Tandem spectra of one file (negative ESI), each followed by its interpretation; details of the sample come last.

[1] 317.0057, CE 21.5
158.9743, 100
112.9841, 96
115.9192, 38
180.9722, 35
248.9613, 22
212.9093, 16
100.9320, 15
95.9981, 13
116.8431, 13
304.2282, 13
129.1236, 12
Likely inorganic or metal-containing ion. Elutes at 2251 s.

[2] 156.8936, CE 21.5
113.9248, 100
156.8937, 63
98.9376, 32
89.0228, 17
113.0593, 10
Likely inorganic or metal-containing ion. The spectrum may be mixed. Elutes at 2251 s.

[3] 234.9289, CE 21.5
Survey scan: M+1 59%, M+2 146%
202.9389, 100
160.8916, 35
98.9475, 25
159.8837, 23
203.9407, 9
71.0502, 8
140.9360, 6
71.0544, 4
Likely inorganic or metal-containing ion. Elutes at 2251 s.

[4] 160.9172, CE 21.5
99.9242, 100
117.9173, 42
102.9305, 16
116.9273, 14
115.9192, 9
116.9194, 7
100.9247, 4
Likely inorganic or metal-containing ion. The spectrum may be mixed. Elutes at 2252 s.

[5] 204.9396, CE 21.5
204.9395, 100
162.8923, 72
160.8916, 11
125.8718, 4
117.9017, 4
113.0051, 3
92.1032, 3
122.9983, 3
Likely inorganic or metal-containing ion. Elutes at 2252 s.

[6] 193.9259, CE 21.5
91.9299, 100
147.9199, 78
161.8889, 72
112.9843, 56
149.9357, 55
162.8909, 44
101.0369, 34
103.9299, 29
Likely inorganic or metal-containing ion. The spectrum may be mixed. Elutes at 2252 s.

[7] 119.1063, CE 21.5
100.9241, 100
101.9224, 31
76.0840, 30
Likely inorganic or metal-containing ion. This scan alone may not settle the call. The spectrum may be mixed. Elutes at 2252 s.

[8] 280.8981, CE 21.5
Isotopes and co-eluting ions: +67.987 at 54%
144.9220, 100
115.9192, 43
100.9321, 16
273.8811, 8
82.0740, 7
Likely inorganic or metal-containing ion. Elutes at 2252 s.

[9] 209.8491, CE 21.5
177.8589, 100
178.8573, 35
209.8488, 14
Likely inorganic or metal-containing ion. Elutes at 2253 s.

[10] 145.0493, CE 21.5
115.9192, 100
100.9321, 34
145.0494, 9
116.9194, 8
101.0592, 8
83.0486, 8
Likely inorganic or metal-containing ion. The spectrum may be mixed. Elutes at 2253 s.

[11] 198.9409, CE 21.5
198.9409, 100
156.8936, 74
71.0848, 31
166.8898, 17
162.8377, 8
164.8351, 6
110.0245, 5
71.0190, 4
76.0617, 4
Likely inorganic or metal-containing ion. The spectrum may be mixed. Elutes at 2253 s.

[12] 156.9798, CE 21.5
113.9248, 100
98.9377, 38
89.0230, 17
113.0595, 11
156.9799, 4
Likely inorganic or metal-containing ion. Elutes at 2253 s.

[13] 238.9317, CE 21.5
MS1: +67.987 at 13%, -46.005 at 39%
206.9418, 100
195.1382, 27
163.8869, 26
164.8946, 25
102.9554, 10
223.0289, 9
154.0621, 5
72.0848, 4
Likely inorganic or metal-containing ion. Elutes at 2254 s.

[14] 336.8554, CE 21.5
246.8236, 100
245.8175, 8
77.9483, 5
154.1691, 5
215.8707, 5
Likely inorganic or metal-containing ion. Elutes at 2254 s.

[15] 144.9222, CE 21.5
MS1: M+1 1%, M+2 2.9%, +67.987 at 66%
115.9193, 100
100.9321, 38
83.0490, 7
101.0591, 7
Likely inorganic or metal-containing ion. Elutes at 2254 s.

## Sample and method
Sample origin: Solanum lycopersicum
MS platform: Thermo Q Exactive Plus Orbitrap
Preparation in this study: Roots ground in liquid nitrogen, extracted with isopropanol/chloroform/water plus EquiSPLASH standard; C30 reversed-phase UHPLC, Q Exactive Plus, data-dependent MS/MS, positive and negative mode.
Treatment: hypoxia (48 h waterlogging)
Extract: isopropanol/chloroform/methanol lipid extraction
Material: roots
Strain: Moneymaker
Method: C30 reversed phase, negative mode
Dataset: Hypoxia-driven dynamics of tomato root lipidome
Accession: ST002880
